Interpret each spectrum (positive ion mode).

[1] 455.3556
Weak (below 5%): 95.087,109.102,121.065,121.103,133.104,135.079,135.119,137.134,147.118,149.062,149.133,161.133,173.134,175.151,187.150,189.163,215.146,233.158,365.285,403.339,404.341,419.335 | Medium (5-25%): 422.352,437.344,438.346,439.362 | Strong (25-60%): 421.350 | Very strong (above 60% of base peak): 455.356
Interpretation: Ion formula C30H47O3+; adduct and structure open. This scan alone may not settle the call. Eluted at 8.1 min.

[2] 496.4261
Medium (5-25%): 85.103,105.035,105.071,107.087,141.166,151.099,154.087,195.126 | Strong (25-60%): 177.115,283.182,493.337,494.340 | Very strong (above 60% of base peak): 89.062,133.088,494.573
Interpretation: Ion formula probably C26H58NO7+. This scan alone may not settle the call. Eluted at 7.9 min.

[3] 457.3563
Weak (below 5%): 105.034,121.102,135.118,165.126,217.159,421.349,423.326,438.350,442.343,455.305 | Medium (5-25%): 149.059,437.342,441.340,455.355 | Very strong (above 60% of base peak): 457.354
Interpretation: By mass alone: 135.118 C10H15+, 121.102 C9H13+. No formula scored well. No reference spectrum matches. Eluted at 8.2 min.

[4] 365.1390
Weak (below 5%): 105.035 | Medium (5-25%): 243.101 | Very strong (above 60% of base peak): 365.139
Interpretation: Ion formula probably C20H22NaO5+. Estimated probability 0.63. Eluted at 8.3 min.
Possible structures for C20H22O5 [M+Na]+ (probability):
  Di(propylene glycol) dibenzoate, CC(COCC(C)OC(=O)c1ccccc1)OC(=O)c1ccccc1 29%
  2-(2-benzoyloxypropoxy)propyl benzoate, CC(COC(=O)c1ccccc1)OCC(C)OC(=O)c1ccccc1 9%
  3-(3-benzoyloxypropoxy)propyl benzoate, O=C(OCCCOCCCOC(=O)c1ccccc1)c1ccccc1 6%
  [2-(benzoyloxymethyl)-2-(hydroxymethyl)butyl] benzoate, CCC(CO)(COC(=O)c1ccccc1)COC(=O)c1ccccc1 5%
  not listed 51%
Peak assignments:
  365.139 C20H22NaO5+ precursor
  105.035 C7H5O+

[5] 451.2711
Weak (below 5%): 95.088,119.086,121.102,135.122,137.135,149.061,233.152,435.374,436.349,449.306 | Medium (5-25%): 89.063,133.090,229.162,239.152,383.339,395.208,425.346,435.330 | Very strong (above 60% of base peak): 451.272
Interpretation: Ion formula probably C23H40NaO7+. This ion alone may not settle the call. Eluted at 7.9 min.

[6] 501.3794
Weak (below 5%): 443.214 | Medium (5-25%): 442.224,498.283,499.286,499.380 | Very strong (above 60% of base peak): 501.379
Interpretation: Ion formula probably C26H54NaO7+. This ion alone may not settle the call. Eluted at 8.2 min.

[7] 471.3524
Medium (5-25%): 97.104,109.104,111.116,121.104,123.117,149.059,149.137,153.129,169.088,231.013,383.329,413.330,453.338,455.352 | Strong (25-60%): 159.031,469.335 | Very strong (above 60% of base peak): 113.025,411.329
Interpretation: Ion formula probably C30H47O4+. This scan alone may not settle the call. Estimated probability 0.67. Eluted at 8.1 min.
Peak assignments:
  453.338 C30H45O3+ (loss of H2O)
  411.329 C28H43O2+ (loss of C2H4O2)
  383.329 C27H43O+ (loss of C3H4O3)
  153.129 C10H17O+
  149.059 C9H9O2+
  123.117 C9H15+
  113.025 C5H5O3+
  111.116 C8H15+

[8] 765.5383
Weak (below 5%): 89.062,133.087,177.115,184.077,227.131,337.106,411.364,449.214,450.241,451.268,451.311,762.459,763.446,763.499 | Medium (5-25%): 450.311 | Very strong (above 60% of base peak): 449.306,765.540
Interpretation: Ion formula probably C42H79NaO8P+. This ion alone may not settle the call. Estimated probability 0.76. Eluted at 8.0 min.

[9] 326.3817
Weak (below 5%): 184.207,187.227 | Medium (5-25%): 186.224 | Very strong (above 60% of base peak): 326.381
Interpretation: Tentatively Didecyl-dimethylammonium, CCCCCCCCCC[N+](C)(C)CCCCCCCCCC or a related isomer (C22H48N, [M]+). Class: Organonitrogen compounds. This scan alone may not settle the call. Estimated probability 0.66. Eluted at 7.9 min.
Possible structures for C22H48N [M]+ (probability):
  Didecyl-dimethylammonium, CCCCCCCCCC[N+](C)(C)CCCCCCCCCC 66%
  not listed 34%
Peak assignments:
  326.381 C22H48N+ precursor
  186.224 C12H28N+ (loss of C10H20)
  184.207 C12H26N+ (loss of C10H22)

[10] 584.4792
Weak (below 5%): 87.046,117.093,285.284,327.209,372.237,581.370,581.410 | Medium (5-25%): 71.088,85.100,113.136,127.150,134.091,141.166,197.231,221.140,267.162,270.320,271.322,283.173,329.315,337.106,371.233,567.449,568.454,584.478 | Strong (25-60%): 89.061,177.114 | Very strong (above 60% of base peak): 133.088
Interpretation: Ion formula probably C30H66NO9+. This scan alone may not settle the call. Estimated probability 0.65. Eluted at 7.9 min.
Peak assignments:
  584.478 C30H66NO9+ precursor
  567.449 C30H63O9+ (loss of NH3)
  267.162 C15H23O4+
  221.140 C10H21O5+
  177.114 C8H17O4+
  141.166 C10H21+
  117.093 C6H13O2+
  89.061 C4H9O2+
  85.100 C6H13+

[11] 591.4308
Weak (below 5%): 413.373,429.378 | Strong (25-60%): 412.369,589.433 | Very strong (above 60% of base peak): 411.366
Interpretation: C35H59O7+; most likely C35H58O7 as [M+H]+. No structure assigned. This scan alone may not settle the call. Estimated probability 0.84. Eluted at 8.0 min.
Possible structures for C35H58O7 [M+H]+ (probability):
  CCC(CCC(C)C1CCC2C3C(=O)C=C4CC(OC5OC(CO)C(O)C(O)C5O)CCC4(C)C3CCC12C)C(C)C 38%
  not listed 62%
Peak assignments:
  411.366 C29H47O+ (loss of C6H12O6)

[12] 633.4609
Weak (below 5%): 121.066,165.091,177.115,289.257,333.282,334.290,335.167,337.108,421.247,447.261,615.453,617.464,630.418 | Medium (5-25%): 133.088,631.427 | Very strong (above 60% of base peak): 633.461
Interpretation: Ion formula probably C32H66NaO10+. This ion alone may not settle the call. Eluted at 8.0 min.

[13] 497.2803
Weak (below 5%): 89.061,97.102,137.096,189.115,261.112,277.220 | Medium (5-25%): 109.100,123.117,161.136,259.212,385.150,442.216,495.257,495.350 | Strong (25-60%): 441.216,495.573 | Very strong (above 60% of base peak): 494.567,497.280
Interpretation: Ion formula probably C24H41N4O5S+. This scan alone may not settle the call. Eluted at 8.2 min.

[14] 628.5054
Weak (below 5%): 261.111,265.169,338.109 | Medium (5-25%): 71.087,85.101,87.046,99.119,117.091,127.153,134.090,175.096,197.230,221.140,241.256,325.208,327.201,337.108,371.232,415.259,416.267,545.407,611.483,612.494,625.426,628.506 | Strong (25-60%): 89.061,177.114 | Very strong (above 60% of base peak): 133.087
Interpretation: C32H70NO10+; most likely C32H66O10 as [M+NH4]+. No structure assigned. Class: Organooxygen compounds. Estimated probability 0.97. Eluted at 7.9 min.
Possible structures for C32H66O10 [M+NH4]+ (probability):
  CCCCCCCCCCCCCCOCCOCCOCCOCCOCCOCCOCCOCCOCCO 30%
  not listed 70%
Peak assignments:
  628.506 C32H70NO10+ precursor
  415.259 C18H39O10+
  371.232 C16H35O9+
  327.201 C14H31O8+
  221.140 C10H21O5+
  177.114 C8H17O4+
  175.096 C8H15O4+
  133.087 C6H13O3+
  117.091 C6H13O2+
  89.061 C4H9O2+
  85.101 C6H13+
  71.087 C5H11+

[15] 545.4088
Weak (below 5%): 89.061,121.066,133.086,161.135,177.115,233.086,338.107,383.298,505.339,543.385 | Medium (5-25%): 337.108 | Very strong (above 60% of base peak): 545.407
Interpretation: Ion formula probably C28H58NaO8+. This ion alone may not settle the call. Eluted at 8.0 min.

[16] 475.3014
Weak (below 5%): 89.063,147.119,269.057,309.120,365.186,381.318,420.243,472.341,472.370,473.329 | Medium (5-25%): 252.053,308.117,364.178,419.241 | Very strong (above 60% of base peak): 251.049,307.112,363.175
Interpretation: C28H44O4P+; most likely C28H43O4P as [M+H]+. No structure assigned. Class: Organic phosphoric acids and derivatives. Estimated probability 0.90. Eluted at 8.1 min.
Possible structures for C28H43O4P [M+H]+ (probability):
  bis(2,4-ditert-butylphenyl) hydrogen phosphate, CC(C)(C)c1ccc(OP(=O)(O)Oc2ccc(C(C)(C)C)cc2C(C)(C)C)c(C(C)(C)C)c1 30%
  bis(2,6-ditert-butylphenyl) hydrogen phosphate, CC(C)(C)c1cccc(C(C)(C)C)c1OP(=O)(O)Oc1c(C(C)(C)C)cccc1C(C)(C)C 7%
  CC(C)(C)CC(C)(C)c1ccc(OP(=O)(O)Oc2ccc(C(C)(C)CC(C)(C)C)cc2)cc1 4%
  bis(3,5-ditert-butylphenyl) hydrogen phosphate, CC(C)(C)c1cc(OP(=O)(O)Oc2cc(C(C)(C)C)cc(C(C)(C)C)c2)cc(C(C)(C)C)c1 3%
  not listed 56%
Peak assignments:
  363.175 C20H28O4P+ (loss of C8H16)
  307.112 C16H20O4P+ (loss of C12H24)

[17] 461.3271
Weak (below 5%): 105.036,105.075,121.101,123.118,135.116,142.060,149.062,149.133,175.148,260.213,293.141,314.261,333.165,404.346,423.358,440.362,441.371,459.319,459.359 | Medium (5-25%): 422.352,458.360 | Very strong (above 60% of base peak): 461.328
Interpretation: By mass alone: 142.060 C5H8N3O2+, 123.118 C9H15+. No formula scored well. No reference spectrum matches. Eluted at 8.1 min.

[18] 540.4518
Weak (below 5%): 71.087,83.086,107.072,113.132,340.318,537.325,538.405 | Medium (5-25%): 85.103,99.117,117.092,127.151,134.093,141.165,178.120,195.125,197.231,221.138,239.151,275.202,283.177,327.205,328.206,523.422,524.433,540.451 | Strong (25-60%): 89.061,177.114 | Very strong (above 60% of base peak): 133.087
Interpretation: Ion formula probably C28H62NO8+. This scan alone may not settle the call. Estimated probability 0.67. Eluted at 7.9 min.
Possible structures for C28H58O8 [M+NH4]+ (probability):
  CCCCCCCCCCCCCCOCCOCCOCCOCCOCCOCCOCCO 35%
  not listed 65%
Peak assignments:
  540.451 C28H62NO8+ precursor
  523.422 C28H59O8+ (loss of NH3)
  327.205 C14H31O8+
  283.177 C12H27O7+
  275.202 C18H27O2+
  239.151 C10H23O6+
  141.165 C10H21+
  117.092 C6H13O2+
  113.132 C8H17+
  107.072 C4H11O3+
  99.117 C7H15+
  85.103 C6H13+
  83.086 C6H11+
  71.087 C5H11+

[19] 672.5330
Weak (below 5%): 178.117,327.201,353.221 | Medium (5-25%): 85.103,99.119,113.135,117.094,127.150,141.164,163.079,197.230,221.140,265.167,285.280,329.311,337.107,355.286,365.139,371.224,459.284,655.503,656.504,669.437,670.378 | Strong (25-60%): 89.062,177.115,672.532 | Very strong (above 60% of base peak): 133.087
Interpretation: Ion formula probably C34H74NO11+. This scan alone may not settle the call. Estimated probability 0.56. Eluted at 7.8 min.
Peak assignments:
  672.532 C34H74NO11+ precursor
  655.503 C34H71O11+ (loss of NH3)
  459.284 C20H43O11+
  371.224 C16H35O9+
  355.286 C21H39O4+
  285.280 C18H37O2+
  221.140 C10H21O5+
  141.164 C10H21+
  133.087 C6H13O3+
  127.150 C9H19+

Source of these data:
Organism or sample type: Homo sapiens
Acquired on: maXis
Study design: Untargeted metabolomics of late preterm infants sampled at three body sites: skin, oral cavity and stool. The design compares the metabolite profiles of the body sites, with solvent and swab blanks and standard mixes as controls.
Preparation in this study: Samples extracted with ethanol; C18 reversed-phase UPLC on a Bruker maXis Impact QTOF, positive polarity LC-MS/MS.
Clinical group: healthy late preterm infant
Method: C18 RP-UPLC maXis Impact positive mode
Material: oral cavity swab
